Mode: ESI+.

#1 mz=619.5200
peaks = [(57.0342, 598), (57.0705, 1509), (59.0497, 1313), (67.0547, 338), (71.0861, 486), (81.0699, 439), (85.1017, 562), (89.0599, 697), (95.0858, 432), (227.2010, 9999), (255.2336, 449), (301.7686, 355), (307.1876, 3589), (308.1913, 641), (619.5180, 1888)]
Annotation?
By mass alone: 89.0599 C4H9O2+, 85.1017 C6H13+, 59.0497 C3H7O+, 57.0705 C4H9+, 57.0342 C3H5O+. tR 6.4 min.

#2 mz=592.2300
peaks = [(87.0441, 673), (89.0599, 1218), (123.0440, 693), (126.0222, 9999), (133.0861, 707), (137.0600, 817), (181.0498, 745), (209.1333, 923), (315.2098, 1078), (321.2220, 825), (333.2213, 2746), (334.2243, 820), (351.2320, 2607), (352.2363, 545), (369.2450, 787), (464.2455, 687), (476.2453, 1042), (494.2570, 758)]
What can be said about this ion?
By mass alone: 89.0599 C4H9O2+, 87.0441 C4H7O2+. tR 2.0 min.

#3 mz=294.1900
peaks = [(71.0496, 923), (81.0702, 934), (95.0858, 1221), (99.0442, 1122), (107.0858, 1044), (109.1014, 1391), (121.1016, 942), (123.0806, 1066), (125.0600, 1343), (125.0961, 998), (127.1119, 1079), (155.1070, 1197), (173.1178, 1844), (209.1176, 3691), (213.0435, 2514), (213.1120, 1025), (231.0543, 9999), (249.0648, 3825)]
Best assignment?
By mass alone: 121.1016 C9H13+, 109.1014 C8H13+, 107.0858 C8H11+, 95.0858 C7H11+, 81.0702 C6H9+, 71.0496 C4H7O+. tR 2.0 min.

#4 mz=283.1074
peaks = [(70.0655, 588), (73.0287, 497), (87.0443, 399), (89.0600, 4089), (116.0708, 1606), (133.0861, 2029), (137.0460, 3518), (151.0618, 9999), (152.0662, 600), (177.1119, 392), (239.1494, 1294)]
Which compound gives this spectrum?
Tentative composition C14H16N2NaO3+. The call may need more than this one scan. tR 0.5 min.

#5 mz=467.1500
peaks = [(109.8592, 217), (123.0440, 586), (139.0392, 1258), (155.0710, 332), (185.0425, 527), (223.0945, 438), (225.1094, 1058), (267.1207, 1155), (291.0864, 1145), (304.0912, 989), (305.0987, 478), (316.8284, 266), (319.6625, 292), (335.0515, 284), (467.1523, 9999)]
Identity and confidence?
Tentative composition C20H28NaO11+. A better scan would help confirm this. Confidence 0.66. tR 1.5 min.

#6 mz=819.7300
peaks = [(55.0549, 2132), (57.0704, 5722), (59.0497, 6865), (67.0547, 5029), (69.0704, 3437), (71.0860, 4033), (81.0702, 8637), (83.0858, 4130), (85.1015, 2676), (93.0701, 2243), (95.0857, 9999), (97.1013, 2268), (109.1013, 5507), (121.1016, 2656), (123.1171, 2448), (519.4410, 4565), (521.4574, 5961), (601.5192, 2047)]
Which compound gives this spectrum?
By mass alone: 109.1013 C8H13+, 95.0857 C7H11+, 83.0858 C6H11+, 81.0702 C6H9+, 71.0860 C5H11+, 67.0547 C5H7+, 59.0497 C3H7O+, 57.0704 C4H9+. tR 6.0 min.

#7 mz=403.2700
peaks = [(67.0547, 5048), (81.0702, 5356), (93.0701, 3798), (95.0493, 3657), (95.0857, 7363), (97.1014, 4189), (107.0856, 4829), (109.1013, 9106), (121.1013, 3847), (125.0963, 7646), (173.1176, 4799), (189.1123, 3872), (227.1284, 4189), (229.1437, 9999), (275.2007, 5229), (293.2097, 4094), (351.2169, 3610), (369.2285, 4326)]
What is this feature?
Fragments: 229.1437 C12H21O4+, 125.0963 C8H13O+, 109.1013 C8H13+, 95.0857 C7H11+. Ion C21H39O7+, likely [M+H]+ of C21H38O7; structure open. Confidence 0.76. tR 3.0 min.

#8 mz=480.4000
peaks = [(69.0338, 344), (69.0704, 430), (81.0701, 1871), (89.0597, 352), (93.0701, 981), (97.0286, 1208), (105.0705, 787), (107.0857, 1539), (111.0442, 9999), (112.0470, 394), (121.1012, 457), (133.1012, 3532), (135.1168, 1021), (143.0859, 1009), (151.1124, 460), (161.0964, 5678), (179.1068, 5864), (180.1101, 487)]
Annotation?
By mass alone: 143.0859 C11H11+, 135.1168 C10H15+, 133.1012 C10H13+, 107.0857 C8H11+, 105.0705 C8H9+, 93.0701 C7H9+, 81.0701 C6H9+. tR 6.0 min.

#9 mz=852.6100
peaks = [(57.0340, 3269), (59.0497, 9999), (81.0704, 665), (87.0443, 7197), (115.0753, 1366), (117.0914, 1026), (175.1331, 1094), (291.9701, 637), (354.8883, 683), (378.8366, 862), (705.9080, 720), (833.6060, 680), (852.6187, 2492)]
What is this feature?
By mass alone: 117.0914 C6H13O2+, 87.0443 C4H7O2+, 81.0704 C6H9+, 59.0497 C3H7O+, 57.0340 C3H5O+. tR 6.4 min.

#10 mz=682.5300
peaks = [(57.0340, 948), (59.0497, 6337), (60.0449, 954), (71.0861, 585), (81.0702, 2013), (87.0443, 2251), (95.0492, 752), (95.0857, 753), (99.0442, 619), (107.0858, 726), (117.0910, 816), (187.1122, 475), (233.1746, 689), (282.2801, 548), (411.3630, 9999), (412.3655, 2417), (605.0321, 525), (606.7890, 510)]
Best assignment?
By mass alone: 107.0858 C8H11+, 95.0857 C7H11+, 87.0443 C4H7O2+, 81.0702 C6H9+, 71.0861 C5H11+, 60.0449 C2H6NO+, 59.0497 C3H7O+, 57.0340 C3H5O+. tR 6.4 min.

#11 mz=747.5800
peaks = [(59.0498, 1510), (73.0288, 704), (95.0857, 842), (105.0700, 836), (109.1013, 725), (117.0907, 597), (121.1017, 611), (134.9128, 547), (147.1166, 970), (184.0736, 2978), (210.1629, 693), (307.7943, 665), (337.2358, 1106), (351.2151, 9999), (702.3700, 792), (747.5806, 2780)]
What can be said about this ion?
Candidate ion formulas, none certain: C45H79O8+ (85% of fragment height). By mass alone: 147.1166 C11H15+, 121.1017 C9H13+, 109.1013 C8H13+, 105.0700 C8H9+, 95.0857 C7H11+, 73.0288 C3H5O2+, 59.0498 C3H7O+. tR 6.8 min.

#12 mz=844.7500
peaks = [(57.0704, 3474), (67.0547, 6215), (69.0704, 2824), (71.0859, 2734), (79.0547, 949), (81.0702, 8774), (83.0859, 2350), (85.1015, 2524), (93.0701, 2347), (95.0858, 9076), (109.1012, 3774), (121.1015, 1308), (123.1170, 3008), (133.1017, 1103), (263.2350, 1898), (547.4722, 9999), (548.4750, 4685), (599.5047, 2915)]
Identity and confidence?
By mass alone: 123.1170 C9H15+, 109.1012 C8H13+, 95.0858 C7H11+, 81.0702 C6H9+, 71.0859 C5H11+, 69.0704 C5H9+, 67.0547 C5H7+, 57.0704 C4H9+. tR 7.6 min.

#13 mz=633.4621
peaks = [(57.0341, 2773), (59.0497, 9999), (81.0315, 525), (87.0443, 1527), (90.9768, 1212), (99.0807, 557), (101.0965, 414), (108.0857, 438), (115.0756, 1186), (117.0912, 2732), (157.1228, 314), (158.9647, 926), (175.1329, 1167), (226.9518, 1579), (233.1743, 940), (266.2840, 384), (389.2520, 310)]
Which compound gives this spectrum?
By mass alone: 87.0443 C4H7O2+, 59.0497 C3H7O+, 57.0341 C3H5O+. tR 7.6 min.

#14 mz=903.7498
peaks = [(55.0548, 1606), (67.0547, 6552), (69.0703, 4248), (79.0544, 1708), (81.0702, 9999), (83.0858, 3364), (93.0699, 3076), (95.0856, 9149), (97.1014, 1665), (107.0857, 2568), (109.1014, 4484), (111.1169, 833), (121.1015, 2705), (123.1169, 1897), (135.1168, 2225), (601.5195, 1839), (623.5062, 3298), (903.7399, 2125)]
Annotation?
By mass alone: 121.1015 C9H13+, 109.1014 C8H13+, 95.0856 C7H11+, 93.0699 C7H9+, 83.0858 C6H11+, 81.0702 C6H9+, 69.0703 C5H9+, 67.0547 C5H7+. tR 6.8 min.

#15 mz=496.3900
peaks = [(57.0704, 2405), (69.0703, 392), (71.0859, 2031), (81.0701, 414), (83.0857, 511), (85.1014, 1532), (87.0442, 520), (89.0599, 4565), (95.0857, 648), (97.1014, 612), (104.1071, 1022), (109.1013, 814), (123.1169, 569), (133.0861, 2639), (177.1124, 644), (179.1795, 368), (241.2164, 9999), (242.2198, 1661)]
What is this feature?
By mass alone: 109.1013 C8H13+, 104.1071 C5H14NO+, 97.1014 C7H13+, 95.0857 C7H11+, 89.0599 C4H9O2+, 85.1014 C6H13+, 71.0859 C5H11+, 57.0704 C4H9+. tR 4.4 min.

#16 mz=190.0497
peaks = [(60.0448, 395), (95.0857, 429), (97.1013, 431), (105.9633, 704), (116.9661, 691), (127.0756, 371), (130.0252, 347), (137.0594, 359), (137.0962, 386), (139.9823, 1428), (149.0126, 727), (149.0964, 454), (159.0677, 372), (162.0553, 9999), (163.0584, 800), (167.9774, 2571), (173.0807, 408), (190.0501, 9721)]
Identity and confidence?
[M+H]+ of C10H7NO3, probably Kynurenic acid, O=C(O)c1cc(=O)c2ccccc2[nH]1. Likely class: Quinolines and derivatives. Confidence 0.79. tR 1.5 min.
Candidates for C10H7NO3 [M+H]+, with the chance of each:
- Kynurenic acid, O=C(O)c1cc(=O)c2ccccc2[nH]1: 79%
- something else: 21%

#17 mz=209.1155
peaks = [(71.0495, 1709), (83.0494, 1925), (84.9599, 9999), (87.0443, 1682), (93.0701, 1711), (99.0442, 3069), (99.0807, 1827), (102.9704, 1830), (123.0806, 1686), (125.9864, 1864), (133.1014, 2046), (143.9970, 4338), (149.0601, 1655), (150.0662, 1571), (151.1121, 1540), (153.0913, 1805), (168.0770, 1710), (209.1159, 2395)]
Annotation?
Ion C10H18NaO3+, likely [M+Na]+ of C10H18O3; structure open. This ion alone may not settle the call. Confidence 0.89. tR 2.7 min.

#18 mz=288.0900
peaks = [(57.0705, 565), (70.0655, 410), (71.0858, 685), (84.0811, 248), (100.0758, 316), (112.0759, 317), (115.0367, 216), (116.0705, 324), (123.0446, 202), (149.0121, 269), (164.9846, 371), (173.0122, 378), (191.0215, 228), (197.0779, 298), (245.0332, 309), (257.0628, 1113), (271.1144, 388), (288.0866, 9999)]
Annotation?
By mass alone: 123.0446 C7H7O2+, 116.0705 C5H10NO2+, 84.0811 C5H10N+, 71.0858 C5H11+, 70.0655 C4H8N+, 57.0705 C4H9+. tR 0.5 min.

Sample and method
Source: Homo sapiens
Instrument: Q Exactive
Run details: material: feces; time: day 3; extract: ethanol-water (9:1); method: C18 reverse phase, positive ESI, Q Exactive
Tags: SEED, untargeted metabolomics, fecal
Repository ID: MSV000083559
